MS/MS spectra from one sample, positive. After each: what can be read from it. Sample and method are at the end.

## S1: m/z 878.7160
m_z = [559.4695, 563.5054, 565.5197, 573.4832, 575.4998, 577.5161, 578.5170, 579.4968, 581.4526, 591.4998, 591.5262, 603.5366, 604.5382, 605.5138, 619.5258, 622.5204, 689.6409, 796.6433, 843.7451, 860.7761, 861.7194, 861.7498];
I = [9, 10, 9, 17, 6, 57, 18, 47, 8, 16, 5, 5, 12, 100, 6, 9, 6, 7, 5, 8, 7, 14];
ion = ["", "", "", "C35H66NaO4+", "C35H68NaO4+", "C35H70NaO4+", "", "", "C36H62NaO4+", "", "", "", "", "", "C37H72NaO5+", "", "C43H86NaO4+ loss of C11H11NO2", "", "", "", "", ""]
Assignment: Tentative composition C54H97NNaO6+. This ion alone may not settle the call. It comes off at 577 s.

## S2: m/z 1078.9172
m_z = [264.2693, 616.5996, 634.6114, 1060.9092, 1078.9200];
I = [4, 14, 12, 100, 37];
ion = ["", "", "C41H80NO3+", "C65H122NO9+ loss of H2O", "C65H124NO10+ precursor"]
Assignment: Likely formula C65H123NO10 ([M+H]+, ion C65H124NO10+). It comes off at 590 s.
Candidates for C65H123NO10 [M+H]+, with the chance of each: 0.23 CCCCCCC=CCCCCCCCCCC(=O)OC1C(OCC(NC(=O)C(O)CCCCCCCCCCCCCCCCCCCCCC)C(O)C=CCCCCCCCCCCCC)OC(CO)C(O)C1O; 0.03 CCCCCCCCC=CCCCCCCCC(=O)OC1C(OCC(NC(=O)C(O)CCCCCCCCCCCCCCCCCCCCC)C(O)C=CCCCCCCCCCCCCC)OC(CO)C(O)C1O (in silico); 0.74 none of these

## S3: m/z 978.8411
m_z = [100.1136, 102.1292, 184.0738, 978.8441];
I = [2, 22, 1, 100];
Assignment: Tentative composition C63H110NO6+. The selected precursor is its M+2 isotope peak. It comes off at 593 s.

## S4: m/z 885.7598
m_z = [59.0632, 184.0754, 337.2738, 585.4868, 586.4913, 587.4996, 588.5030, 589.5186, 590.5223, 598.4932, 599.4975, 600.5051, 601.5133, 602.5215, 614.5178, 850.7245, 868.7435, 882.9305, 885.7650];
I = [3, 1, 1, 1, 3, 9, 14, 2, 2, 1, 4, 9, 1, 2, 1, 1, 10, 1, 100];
ion = ["", "C12H10NO+", "", "", "", "C33H67N2O6+", "C37H66NO4+", "", "", "", "C34H67N2O6+", "", "C34H69N2O6+", "", "C39H68NO4+", "C55H96NO5+ loss of H2O + NH3", "C55H98NO6+ loss of NH3", "", "C55H101N2O6+ precursor"]
Assignment: Tentative composition C55H101N2O6+. This ion alone may not settle the call. It comes off at 597 s.

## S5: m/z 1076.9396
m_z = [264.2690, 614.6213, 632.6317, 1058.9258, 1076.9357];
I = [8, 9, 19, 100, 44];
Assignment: The ion is C66H126NO9+. It comes off at 603 s.

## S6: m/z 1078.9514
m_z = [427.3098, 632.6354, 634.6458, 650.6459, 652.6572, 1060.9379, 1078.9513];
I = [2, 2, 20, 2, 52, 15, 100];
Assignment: Tentatively the lipid HexCer 60:3;O3 (C66H125NO9, [M+H]+). The selected precursor is its M+2 isotope peak. It comes off at 608 s.

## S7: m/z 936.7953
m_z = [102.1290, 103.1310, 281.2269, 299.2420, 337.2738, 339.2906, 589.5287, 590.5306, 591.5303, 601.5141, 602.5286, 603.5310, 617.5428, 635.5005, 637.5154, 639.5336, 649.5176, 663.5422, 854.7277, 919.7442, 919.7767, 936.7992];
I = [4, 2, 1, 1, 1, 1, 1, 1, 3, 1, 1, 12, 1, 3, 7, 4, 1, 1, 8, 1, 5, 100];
ion = ["", "", "C21H29+", "", "C21H37O3+", "C21H39O3+", "", "C41H68NO+", "", "", "C42H68NO+", "", "", "C42H67O4+", "", "C42H71O4+", "C43H69O4+", "", "C54H96NO6+ loss of C6H10", "", "C60H103O6+ loss of NH3", "C60H106NO6+ precursor"]
Assignment: The ion is C60H106NO6+. It comes off at 618 s.

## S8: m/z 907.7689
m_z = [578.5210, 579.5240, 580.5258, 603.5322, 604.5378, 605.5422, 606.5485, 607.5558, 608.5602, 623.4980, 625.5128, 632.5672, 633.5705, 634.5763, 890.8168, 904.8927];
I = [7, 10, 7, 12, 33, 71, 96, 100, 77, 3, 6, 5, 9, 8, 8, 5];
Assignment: Tentative composition C57H104NaO6+. This ion alone may not settle the call. It comes off at 640 s.

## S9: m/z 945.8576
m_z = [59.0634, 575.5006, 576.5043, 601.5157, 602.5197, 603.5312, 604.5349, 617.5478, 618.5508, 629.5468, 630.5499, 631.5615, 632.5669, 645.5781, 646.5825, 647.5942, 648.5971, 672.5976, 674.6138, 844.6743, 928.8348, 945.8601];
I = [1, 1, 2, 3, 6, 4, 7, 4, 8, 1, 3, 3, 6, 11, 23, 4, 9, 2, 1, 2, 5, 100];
ion = ["", "C32H67N2O6+", "", "C34H69N2O6+", "C38H68NO4+", "C34H71N2O6+", "C38H70NO4+", "", "C39H72NO4+", "C36H73N2O6+", "C40H72NO4+", "C36H75N2O6+", "", "C37H77N2O6+", "C41H76NO4+", "C37H79N2O6+", "C41H78NO4+", "C43H78NO4+", "C43H80NO4+", "", "C59H110NO6+ loss of NH3", "C59H113N2O6+ precursor"]
Assignment: Tentative composition C59H113N2O6+. This ion alone may not settle the call. It comes off at 652 s.

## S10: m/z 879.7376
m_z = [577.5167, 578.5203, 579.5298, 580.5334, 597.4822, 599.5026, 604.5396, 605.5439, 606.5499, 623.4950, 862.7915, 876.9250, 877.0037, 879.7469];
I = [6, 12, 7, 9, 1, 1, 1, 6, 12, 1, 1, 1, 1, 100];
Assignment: Tentative composition C55H100NaO6+. This spectrum alone may not be enough to confirm it. It comes off at 668 s.

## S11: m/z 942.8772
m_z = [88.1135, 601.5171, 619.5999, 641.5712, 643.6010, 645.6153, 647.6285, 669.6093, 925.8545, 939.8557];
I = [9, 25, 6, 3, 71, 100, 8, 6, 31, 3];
ion = ["", "C39H69O4+", "C41H79O3+", "", "C43H79O3+", "C43H81O3+", "", "", "C61H113O5+ loss of NH3", ""]
Assignment: Tentative composition C61H116NO5+. It comes off at 674 s.

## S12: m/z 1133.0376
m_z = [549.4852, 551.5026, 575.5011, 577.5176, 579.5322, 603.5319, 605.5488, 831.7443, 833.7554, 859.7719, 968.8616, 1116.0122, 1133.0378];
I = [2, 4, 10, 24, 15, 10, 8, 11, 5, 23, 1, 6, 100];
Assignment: The ion is C71H138NO8+. It comes off at 690 s.

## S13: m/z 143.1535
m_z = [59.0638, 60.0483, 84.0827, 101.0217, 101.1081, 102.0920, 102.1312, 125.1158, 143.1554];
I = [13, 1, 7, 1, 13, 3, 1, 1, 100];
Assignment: Tentative composition C8H19N2+. This spectrum alone may not be enough to confirm it. It comes off at 690 s.

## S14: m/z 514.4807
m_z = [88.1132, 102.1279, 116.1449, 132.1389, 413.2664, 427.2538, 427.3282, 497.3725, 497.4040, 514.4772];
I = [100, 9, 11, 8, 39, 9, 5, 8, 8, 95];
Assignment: Small ions: 132.1389 C7H18NO+, 102.1279 C6H16N+, 88.1132 C5H14N+. No formula scored well. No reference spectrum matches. It comes off at 693 s.

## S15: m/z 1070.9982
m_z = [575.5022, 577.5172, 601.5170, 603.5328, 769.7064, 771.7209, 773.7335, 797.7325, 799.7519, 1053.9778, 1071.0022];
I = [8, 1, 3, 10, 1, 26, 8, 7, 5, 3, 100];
ion = ["", "", "C39H69O4+", "C39H71O4+", "C51H93O4+", "C51H95O4+", "", "C52H95NO4+•", "C53H99O4+", "C69H129O6+ loss of NH3", "C69H132NO6+ precursor"]
Assignment: Tentative composition C69H132NO6+. It comes off at 729 s.

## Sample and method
Source: Mus musculus
Sample metadata: genotype: db/db; health: diabetic; enos background: +/+; material: sciatic nerve
Project: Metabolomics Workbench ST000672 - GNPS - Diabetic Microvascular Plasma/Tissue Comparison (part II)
